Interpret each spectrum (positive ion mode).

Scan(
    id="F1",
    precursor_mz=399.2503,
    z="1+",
    ions=[(199.0729, 100, "C6H16O5P+"), (57.0703, 73, "C4H9+ (piece *CCCC)"), (101.0960, 49, "C6H13O+ (piece *CCOCCCC)"), (299.1610, 37, "C12H28O6P+ (piece *OP(=O)(OCCOCCCC)OCCOCCCC)"), (83.0856, 35, "C6H11+"), (55.0547, 28, "C4H7+"), (85.0285, 24, "C4H5O2+"), (143.0104, 16, "C2H8O5P+"), (98.9841, 16, "H4O4P+"), (399.2503, 8, "precursor"), (59.0495, 8, "C3H7O+"), (124.9997, 7, "C2H6O4P+"), (200.0767, 4), (341.1776, 3), (300.1631, 3), (60.0812, 3), (243.0990, 3), (359.1902, 3), (225.0892, 2), (102.0994, 2)]
)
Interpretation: Likely Tri(butoxyethyl)phosphate, CCCCOCCOP(=O)(OCCOCCCC)OCCOCCCC (C18H39O7P, [M+H]+). Likely class: Organic phosphoric acids and derivatives. (p = 0.86). Retention time: 6.6 min.
Possible structures for C18H39O7P [M+H]+ (probability): Tri(butoxyethyl)phosphate, CCCCOCCOP(=O)(OCCOCCCC)OCCOCCCC: 0.86; not listed: 0.14

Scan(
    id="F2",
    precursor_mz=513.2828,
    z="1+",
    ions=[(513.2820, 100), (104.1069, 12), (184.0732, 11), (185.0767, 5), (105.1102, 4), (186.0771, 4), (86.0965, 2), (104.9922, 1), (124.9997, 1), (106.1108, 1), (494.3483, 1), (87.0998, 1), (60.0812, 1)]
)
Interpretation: Fragments with one fitting formula: 104.1069 C5H14NO+, 86.0965 C5H12N+, 60.0812 C3H10N+. Possible markers: 104.1069 (choline). Formula: undetermined. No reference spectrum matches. Retention time: 6.6 min.

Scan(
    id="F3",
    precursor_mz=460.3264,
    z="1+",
    ions=[(81.0700, 100, "C6H9+"), (95.0854, 83, "C7H11+"), (81.0336, 73, "C5H5O+"), (67.0545, 61, "C5H7+"), (109.1011, 52, "C8H13+"), (127.0388, 51, "C6H7O3+"), (69.0337, 50, "C4H5O+"), (97.0283, 48, "C5H5O2+"), (371.2579, 45, "C24H35O3+ (loss of H11NO4)"), (263.2363, 44, "C18H31O+"), (85.0284, 42, "C4H5O2+"), (109.0283, 41, "C6H5O2+"), (389.2684, 37, "C24H37O4+ (loss of H9NO3)"), (407.2789, 37, "C24H39O5+ (loss of 2 H2O + NH3)"), (93.0698, 36, "C7H9+"), (121.1011, 33, "C9H13+"), (123.1167, 33, "C9H15+"), (69.0701, 33, "C5H9+"), (83.0855, 31, "C6H11+"), (105.0698, 31, "C8H9+"), (107.0854, 28, "C8H11+"), (133.1010, 28, "C10H13+"), (119.0854, 25, "C9H11+"), (135.1167, 25, "C10H15+"), (161.1324, 24, "C12H17+"), (147.1167, 23, "C11H15+"), (175.1480, 23, "C13H19+"), (131.0853, 23, "C10H11+")]
)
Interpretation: A weak lead: FA 18:2 ester of glucose, C24H42O7, [M+NH4]+. (p = 0.51). Retention time: 6.6 min.

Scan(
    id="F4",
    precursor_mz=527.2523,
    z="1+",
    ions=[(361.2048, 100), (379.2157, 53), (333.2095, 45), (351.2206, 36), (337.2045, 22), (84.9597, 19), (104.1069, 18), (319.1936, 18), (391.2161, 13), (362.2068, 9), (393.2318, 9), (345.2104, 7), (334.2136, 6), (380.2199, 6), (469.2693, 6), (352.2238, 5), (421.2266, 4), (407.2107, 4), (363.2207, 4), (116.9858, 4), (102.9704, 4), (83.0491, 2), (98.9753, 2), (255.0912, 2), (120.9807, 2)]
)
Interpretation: Mass differences fit C6H8O6 to 351.2206. Fragments with one fitting formula: 104.1069 C5H14NO+. Possible markers: 104.1069 (choline). Formula: undetermined. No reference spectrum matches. Retention time: 6.6 min.

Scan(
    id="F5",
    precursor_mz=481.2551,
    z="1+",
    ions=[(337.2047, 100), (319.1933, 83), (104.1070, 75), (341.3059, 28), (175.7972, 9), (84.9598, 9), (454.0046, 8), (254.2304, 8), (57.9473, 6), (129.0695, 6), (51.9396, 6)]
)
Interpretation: Ion formula C24H42KO7+; adduct and structure open. Another ion of the same compound would help confirm this. Some main peaks are unassigned, so the spectrum may be mixed. Retention time: 6.6 min.

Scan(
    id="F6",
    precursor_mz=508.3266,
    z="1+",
    ions=[(104.1068, 100, "C5H14NO+"), (93.0698, 50, "C7H9+"), (131.0854, 43, "C10H11+"), (81.0699, 41, "C6H9+"), (91.0541, 40, "C7H7+"), (119.0854, 39, "C9H11+"), (105.0698, 35, "C8H9+"), (133.1010, 35, "C10H13+"), (79.0543, 35, "C6H7+"), (95.0854, 34, "C7H11+"), (145.1010, 34, "C11H13+"), (67.0545, 33, "C5H7+"), (107.0854, 32, "C8H11+"), (117.0697, 30, "C9H9+"), (121.1011, 28, "C9H13+"), (157.1010, 25, "C12H13+"), (143.0855, 24, "C11H11+"), (159.1168, 24, "C12H15+"), (171.1167, 24, "C13H15+"), (85.0284, 24, "C4H5O2+"), (129.0697, 22, "C10H9+"), (173.1324, 21, "C13H17+"), (147.1167, 21, "C11H15+"), (81.0335, 20, "C5H5O+"), (169.1011, 19, "C13H13+"), (69.0337, 19, "C4H5O+"), (185.1322, 19, "C14H17+"), (109.1011, 18, "C8H13+")]
)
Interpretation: Best ion formula, uncertain: C28H46NO7+. (p = 0.89). Retention time: 6.6 min.

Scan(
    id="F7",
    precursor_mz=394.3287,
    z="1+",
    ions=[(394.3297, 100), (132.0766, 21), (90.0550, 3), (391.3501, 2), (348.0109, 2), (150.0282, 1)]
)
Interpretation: Ion formula C22H45NNaO3+; adduct and structure open. Another ion of the same compound would help confirm this. Retention time: 6.6 min.

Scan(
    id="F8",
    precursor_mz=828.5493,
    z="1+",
    ions=[(146.9816, 100, "C2H5NaO4P+"), (86.0963, 74, "C5H12N+"), (645.4850, 40), (184.0732, 25), (769.4754, 6, "C43H71NaO8P+ (loss of C3H9N)"), (91.0540, 6, "C7H7+"), (81.0701, 5, "C6H9+"), (646.4938, 5), (67.0544, 5, "C5H7+"), (71.0858, 5, "C5H11+"), (79.0544, 5, "C6H7+"), (93.0698, 5, "C7H9+"), (57.0703, 5, "C4H9+"), (105.0701, 3), (119.0854, 3), (71.0730, 3), (158.9657, 3), (185.1513, 3), (184.1570, 3)]
)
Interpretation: C46H80NNaO8P+; most likely C46H80NO8P as [M+Na]+. No structure assigned. Likely class: Glycerophospholipids. (p = 0.83). Retention time: 6.7 min.
